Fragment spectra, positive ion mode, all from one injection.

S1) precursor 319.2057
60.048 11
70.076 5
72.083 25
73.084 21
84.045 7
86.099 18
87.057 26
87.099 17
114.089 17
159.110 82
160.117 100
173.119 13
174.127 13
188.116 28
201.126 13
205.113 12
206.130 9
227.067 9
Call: Fragments with one fitting formula: 84.045 C4H6NO+. Elutes at 6.0 min.

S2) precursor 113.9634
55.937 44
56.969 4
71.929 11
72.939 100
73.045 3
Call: Reads as inorganic or metal-containing ion. Confidence 0.80. Elutes at 6.0 min.

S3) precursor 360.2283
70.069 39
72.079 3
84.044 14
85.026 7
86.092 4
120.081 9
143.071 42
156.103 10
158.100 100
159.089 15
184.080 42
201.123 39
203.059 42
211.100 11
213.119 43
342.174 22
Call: Fragments with one fitting formula: 156.103 C8H14NO2+, 143.071 C7H11O3+, 120.081 C8H10N+, 84.044 C4H6NO+. Elutes at 5.9 min.

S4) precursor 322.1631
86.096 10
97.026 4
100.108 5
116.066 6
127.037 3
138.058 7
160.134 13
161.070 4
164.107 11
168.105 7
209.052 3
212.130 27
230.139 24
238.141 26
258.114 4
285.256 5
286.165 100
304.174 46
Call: Fragments with one fitting formula: 160.134 C8H18NO2+, 86.096 C5H12N+. Elutes at 6.0 min.

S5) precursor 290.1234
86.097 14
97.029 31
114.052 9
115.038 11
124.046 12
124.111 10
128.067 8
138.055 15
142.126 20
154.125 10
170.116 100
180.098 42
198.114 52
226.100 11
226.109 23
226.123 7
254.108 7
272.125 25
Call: Best ion formula, uncertain: C12H20NO7+. A better scan would help confirm this. Elutes at 6.2 min.

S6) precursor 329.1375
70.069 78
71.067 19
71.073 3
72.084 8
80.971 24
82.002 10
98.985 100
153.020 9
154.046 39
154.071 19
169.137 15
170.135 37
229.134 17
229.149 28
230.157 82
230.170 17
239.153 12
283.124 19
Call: Best ion formula, uncertain: C19H21O5+. This spectrum alone may not be enough to confirm it. Much of the strong signal is not assigned to this ion. Elutes at 6.1 min.

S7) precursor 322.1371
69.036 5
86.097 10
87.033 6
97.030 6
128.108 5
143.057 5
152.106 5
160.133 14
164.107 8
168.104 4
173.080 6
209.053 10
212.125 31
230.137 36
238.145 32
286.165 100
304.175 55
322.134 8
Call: Ion formula C13H21N3NaO5+; adduct and structure open. This ion alone may not settle the call. Much of the strong signal is not assigned to this ion. Elutes at 6.1 min.

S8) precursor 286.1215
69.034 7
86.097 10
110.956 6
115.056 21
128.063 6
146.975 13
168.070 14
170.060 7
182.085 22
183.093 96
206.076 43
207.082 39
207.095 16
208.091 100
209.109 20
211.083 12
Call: Tentative formulas, best first: C12H20N3O3S+ (76% of fragment height). If right, neutral C12H19N3O3S, [M+H]+. Under C12H20N3O3S+: fragments: 208.091 C10H14N3S+, 207.095 C11H15N2S+, 183.093 C12H11N2+, 182.085 C6H16NO3S+, 86.097 C5H12N+, 69.034 C4H5O+. Elutes at 6.2 min.

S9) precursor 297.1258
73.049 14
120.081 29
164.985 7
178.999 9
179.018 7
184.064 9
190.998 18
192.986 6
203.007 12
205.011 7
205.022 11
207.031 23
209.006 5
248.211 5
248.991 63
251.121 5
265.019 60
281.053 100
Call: Reads as siloxane background ion. Confidence 0.95. Elutes at 5.9 min.

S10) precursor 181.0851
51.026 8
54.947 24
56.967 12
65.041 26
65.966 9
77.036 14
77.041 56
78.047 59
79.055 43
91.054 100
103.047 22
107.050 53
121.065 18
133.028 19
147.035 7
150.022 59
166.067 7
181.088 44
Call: Likely formula C10H12O3 ([M+H]+, ion C10H13O3+). Confidence 0.88. Elutes at 6.0 min.
Peak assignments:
  181.088: C10H13O3+ precursor
  121.065: C8H9O+ (C2H4O2 lost)
  107.050: C7H7O+ (C3H6O2 lost)
  91.054: C7H7+ (C3H6O3 lost)
  79.055: C6H7+
  78.047: C6H6+•

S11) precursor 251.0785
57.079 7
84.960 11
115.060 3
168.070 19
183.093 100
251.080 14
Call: [M+Na]+ of C13H12N2O2; best candidate, uncertain: CC1=NC(C(=O)O)Cc2c1[nH]c1ccccc21. This ion alone may not settle the call. Confidence 0.67. Elutes at 5.9 min.
Peak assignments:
  251.080: C13H12N2NaO2+ precursor
  183.093: C12H11N2+ (CHNaO2 lost)

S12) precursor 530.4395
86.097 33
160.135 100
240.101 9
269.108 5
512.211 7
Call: Best ion formula, uncertain: C30H60NO6+. Elutes at 6.2 min.

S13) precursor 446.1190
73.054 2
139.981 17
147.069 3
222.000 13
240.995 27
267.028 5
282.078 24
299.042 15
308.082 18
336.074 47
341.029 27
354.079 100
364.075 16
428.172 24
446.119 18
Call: Tentative formulas, best first: C21H24N3O4S2+ (87% of fragment height). Elutes at 6.0 min.

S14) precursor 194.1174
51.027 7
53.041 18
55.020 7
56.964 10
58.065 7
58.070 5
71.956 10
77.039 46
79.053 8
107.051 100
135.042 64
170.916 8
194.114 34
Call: Ion formula C11H16NO2+; adduct and structure open. A better scan would help confirm this. Elutes at 6.0 min.

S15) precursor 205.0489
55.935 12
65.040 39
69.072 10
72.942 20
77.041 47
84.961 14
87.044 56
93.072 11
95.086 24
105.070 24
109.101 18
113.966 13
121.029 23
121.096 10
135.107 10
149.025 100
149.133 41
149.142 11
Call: Best ion formula, uncertain: C11H9O4+. Much of the strong signal is not assigned to this ion. Elutes at 6.1 min.

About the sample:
Source given for the study: vinegar
Instrument: Agilent 5977B,  TripleTOF5600
Material: commercial vinegar
Study: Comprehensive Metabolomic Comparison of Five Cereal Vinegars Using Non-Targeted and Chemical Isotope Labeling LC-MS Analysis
Keywords: GC-MS, LC-MS
